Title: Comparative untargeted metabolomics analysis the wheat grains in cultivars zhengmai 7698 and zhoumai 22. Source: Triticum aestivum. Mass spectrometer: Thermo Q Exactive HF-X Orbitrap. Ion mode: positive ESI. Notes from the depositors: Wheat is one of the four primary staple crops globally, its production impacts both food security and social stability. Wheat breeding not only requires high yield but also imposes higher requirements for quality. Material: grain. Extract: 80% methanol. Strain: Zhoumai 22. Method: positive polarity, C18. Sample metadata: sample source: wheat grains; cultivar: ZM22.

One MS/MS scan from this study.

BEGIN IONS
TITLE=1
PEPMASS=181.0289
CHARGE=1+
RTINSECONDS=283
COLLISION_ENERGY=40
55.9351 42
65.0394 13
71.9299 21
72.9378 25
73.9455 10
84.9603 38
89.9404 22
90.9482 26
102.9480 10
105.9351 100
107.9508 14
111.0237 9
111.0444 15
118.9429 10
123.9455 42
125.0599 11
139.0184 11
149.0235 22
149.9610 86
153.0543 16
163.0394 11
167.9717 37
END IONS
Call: Likely inorganic or metal-containing ion. The spectrum may be mixed.
